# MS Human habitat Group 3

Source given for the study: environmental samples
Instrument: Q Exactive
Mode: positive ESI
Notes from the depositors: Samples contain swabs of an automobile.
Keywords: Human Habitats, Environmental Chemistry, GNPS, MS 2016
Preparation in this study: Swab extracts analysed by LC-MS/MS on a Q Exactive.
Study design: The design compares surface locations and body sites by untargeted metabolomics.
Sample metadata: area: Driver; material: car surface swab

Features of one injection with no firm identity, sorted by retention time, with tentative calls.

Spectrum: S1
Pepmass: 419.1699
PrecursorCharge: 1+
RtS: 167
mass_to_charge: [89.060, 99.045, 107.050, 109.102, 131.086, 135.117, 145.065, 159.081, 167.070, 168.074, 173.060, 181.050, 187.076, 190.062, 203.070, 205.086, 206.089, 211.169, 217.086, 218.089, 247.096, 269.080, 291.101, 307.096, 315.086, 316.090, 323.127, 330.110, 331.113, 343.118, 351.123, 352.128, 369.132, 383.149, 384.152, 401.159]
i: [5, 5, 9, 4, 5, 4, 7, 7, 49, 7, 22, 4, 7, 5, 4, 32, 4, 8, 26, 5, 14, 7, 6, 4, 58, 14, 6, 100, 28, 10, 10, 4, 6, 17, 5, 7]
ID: [M+H]+ of C22H26O8; probably syringaresinol, COc1cc(C2OCC3C(c4cc(OC)c(O)c(OC)c4)OCC23)cc(OC)c1O or a near isomer.
Structure candidates for C22H26O8 [M+H]+, most likely first: syringaresinol, COc1cc(C2OCC3C(c4cc(OC)c(O)c(OC)c4)OCC23)cc(OC)c1O (0.43); other (0.57)

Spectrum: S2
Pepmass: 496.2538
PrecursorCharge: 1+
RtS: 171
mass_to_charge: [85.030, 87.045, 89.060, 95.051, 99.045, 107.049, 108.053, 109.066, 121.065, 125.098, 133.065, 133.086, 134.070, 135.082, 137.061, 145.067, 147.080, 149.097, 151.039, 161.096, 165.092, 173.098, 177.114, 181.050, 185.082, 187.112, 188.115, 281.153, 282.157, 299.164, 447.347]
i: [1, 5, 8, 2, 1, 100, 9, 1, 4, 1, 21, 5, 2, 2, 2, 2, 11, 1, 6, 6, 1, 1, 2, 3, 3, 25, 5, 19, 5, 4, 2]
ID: Tentatively OCC1OC(OC(CCc2ccc(O)cc2)CC(O)CCc2ccc(O)cc2)C(O)C(O)C1O or a related isomer (C25H34O9, [M+NH4]+).
Structure candidates for C25H34O9 [M+NH4]+, most likely first: OCC1OC(OC(CCc2ccc(O)cc2)CC(O)CCc2ccc(O)cc2)C(O)C(O)C1O (0.52); OCC1OC(OC(CCc2ccc(O)cc2)C(O)CCCc2ccc(O)cc2)C(O)C(O)C1O (0.06); other (0.42)

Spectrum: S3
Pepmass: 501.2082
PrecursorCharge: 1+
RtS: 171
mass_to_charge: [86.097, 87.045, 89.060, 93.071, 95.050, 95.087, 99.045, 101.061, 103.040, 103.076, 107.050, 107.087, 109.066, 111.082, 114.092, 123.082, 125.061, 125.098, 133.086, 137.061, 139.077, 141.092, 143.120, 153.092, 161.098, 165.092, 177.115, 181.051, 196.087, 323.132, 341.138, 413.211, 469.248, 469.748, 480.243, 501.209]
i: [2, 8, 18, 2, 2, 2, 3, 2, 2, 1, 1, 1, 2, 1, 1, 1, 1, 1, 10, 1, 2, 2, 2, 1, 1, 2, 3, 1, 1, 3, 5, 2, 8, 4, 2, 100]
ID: Likely formula C25H34O9 ([M+Na]+, ion C25H34NaO9+). This ion alone may not settle the call.

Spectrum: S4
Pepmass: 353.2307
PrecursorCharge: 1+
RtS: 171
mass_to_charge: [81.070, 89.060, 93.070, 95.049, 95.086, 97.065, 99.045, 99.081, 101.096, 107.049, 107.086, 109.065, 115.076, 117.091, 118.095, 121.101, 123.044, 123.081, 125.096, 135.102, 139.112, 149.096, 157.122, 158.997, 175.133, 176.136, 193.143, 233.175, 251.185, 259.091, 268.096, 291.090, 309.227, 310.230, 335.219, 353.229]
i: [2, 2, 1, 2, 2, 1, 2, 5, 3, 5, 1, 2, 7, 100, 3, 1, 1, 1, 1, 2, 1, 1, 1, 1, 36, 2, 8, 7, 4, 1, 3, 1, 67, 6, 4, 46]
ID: Tentative composition C20H33O5+. The call may need more than this one scan.

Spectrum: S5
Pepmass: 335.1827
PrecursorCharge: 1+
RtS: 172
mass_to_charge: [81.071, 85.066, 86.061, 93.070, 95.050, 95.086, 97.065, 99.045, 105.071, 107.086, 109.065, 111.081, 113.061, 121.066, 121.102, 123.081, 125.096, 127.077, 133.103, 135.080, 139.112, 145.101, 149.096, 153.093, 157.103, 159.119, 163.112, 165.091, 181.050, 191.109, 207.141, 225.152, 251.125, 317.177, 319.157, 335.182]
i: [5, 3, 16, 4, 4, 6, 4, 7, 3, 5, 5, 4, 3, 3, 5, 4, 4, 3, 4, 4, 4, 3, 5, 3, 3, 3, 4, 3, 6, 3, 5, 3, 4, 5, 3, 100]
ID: Tentative composition C17H28NaO5+. A better scan would help confirm this.
Structure candidates for C17H28O5 [M+Na]+, most likely first: Arteether, CCOC1OC2OC3(C)CCC4C(C)CCC(C1C)C24OO3 (0.19); other (0.81)

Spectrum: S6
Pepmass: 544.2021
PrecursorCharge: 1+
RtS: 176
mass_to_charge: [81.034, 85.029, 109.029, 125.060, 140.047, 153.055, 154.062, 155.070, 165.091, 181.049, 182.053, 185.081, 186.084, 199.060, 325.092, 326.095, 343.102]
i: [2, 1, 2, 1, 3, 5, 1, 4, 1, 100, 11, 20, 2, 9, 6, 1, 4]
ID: Tentatively COc1cc(C(=O)OCC2OC(Oc3cc(OC)c(OC)c(OC)c3)C(O)C(O)C2O)cc(OC)c1O or a related isomer (C24H30O13, [M+NH4]+).
Structure candidates for C24H30O13 [M+NH4]+, most likely first: COc1cc(C(=O)OCC2OC(Oc3cc(OC)c(OC)c(OC)c3)C(O)C(O)C2O)cc(OC)c1O (0.38); other (0.62)

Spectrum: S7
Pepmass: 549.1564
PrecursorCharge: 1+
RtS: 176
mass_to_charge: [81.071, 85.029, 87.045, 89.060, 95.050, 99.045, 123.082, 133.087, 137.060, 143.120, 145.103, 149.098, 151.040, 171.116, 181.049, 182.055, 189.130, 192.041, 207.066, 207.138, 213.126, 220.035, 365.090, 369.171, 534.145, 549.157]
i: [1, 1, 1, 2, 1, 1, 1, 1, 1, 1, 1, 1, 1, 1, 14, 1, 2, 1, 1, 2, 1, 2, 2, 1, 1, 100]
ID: Tentatively COc1cc(C(=O)OCC2OC(Oc3cc(OC)c(OC)c(OC)c3)C(O)C(O)C2O)cc(OC)c1O or a related isomer (C24H30O13, [M+Na]+).

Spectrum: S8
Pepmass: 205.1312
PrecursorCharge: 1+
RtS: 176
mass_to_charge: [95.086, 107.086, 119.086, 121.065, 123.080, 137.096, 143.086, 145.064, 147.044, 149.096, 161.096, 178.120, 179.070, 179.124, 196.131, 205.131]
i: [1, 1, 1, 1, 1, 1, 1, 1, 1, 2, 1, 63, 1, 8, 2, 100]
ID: Tentative composition C10H18N2NaO+.

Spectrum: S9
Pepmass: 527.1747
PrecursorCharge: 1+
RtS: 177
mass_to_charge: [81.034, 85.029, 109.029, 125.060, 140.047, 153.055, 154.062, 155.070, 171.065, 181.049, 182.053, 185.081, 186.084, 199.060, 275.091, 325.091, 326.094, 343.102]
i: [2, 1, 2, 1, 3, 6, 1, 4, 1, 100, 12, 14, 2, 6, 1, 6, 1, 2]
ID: Tentatively COc1cc(C(=O)OCC2OC(Oc3cc(OC)c(OC)c(OC)c3)C(O)C(O)C2O)cc(OC)c1O or a related isomer (C24H30O13, [M+H]+).
Structure candidates for C24H30O13 [M+H]+, most likely first: COc1cc(C(=O)OCC2OC(Oc3cc(OC)c(OC)c(OC)c3)C(O)C(O)C2O)cc(OC)c1O (0.12); COc1cc(OC)c(OC2OC(COC(=O)c3cc(OC)c(O)c(OC)c3)C(O)C(O)C2O)c(OC)c1 (in silico) (0.04); other (0.84)

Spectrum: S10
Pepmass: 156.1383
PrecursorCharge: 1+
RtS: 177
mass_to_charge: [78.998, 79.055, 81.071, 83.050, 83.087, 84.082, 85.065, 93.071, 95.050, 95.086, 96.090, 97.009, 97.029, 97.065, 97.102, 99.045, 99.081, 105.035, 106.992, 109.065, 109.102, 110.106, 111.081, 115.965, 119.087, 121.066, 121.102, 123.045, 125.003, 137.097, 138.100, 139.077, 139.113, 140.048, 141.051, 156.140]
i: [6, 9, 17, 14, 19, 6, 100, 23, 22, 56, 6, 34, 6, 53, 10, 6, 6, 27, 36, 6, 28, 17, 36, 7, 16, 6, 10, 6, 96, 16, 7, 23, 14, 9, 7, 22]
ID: Composition C9H18NO+; not identified further.

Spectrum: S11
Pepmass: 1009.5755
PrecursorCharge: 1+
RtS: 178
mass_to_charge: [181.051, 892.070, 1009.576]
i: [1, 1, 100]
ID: Tentative composition C44H90NaO23+. This ion alone may not settle the call.

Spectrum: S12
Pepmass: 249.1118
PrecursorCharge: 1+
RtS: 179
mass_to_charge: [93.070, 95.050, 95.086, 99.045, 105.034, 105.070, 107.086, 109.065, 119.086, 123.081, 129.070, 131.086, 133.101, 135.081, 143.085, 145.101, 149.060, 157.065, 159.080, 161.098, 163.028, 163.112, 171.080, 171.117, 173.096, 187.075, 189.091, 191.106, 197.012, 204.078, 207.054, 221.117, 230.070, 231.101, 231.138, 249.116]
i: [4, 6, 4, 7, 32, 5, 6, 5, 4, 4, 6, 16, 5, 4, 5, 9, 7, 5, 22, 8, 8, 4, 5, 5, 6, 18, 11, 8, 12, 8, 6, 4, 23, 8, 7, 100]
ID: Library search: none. No confident formula. Mass differences fit H2O to 231.101, CO to 221.117, C2H4O2 to 189.091, C3H2O3 to 163.112. Low-mass fragments fit 145.101 C11H13+, 131.086 C10H11+, 129.070 C10H9+, 99.045 C5H7O2+, 95.050 C6H7O+.

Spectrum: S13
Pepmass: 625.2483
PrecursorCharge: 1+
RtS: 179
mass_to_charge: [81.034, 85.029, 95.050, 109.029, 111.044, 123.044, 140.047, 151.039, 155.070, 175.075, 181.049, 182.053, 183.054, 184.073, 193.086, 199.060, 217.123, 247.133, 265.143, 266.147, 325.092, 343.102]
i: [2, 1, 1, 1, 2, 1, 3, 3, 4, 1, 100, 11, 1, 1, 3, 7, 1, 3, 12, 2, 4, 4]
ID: Tentatively COc1cc(C(=O)OCC2OC(OC3CC4(C)COC(C)(C3)C4(O)C=CC(C)=CC(=O)O)C(O)C(O)C2O)cc(OC)c1O or a related isomer (C30H40O14, [M+H]+). Likely class: Tannins.
Structure candidates for C30H40O14 [M+H]+, most likely first: COc1cc(C(=O)OCC2OC(OC3CC4(C)COC(C)(C3)C4(O)C=CC(C)=CC(=O)O)C(O)C(O)C2O)cc(OC)c1O (0.64); other (0.36)

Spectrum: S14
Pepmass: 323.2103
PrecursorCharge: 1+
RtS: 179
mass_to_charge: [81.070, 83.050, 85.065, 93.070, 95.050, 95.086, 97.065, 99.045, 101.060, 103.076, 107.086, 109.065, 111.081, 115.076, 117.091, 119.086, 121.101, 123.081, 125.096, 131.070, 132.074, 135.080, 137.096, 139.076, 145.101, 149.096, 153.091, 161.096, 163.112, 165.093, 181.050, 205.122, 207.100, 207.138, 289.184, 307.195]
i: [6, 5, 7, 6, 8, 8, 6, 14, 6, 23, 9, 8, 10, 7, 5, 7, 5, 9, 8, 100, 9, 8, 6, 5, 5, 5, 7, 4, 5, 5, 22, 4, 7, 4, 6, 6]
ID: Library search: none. No confident formula. Low-mass fragments fit 131.070 C6H11O3+, 123.081 C8H11O+, 111.081 C7H11O+, 103.076 C5H11O2+, 99.045 C5H7O2+.

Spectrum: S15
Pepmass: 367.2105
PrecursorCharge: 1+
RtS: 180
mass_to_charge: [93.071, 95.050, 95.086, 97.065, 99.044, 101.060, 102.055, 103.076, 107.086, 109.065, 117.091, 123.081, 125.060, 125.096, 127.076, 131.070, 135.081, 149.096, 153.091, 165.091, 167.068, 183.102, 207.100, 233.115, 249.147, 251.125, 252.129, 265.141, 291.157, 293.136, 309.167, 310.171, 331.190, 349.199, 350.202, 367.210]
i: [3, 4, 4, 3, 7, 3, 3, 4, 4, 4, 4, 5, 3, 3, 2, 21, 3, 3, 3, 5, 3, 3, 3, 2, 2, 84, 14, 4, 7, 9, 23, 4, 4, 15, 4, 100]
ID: Probably not a sample metabolite as such: magnesium adduct ion, MgC16H36O5Cl+.

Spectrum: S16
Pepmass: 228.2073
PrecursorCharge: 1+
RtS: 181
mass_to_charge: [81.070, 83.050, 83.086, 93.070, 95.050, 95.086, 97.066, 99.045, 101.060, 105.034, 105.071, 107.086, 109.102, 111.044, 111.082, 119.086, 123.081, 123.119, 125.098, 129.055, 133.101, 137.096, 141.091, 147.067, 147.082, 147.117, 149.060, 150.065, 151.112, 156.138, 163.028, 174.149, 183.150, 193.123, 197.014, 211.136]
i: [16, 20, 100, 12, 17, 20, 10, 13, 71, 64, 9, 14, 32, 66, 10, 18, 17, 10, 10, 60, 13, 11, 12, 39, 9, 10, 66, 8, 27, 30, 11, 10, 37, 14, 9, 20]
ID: Tentative composition C12H26N3O+. The call may need more than this one scan.
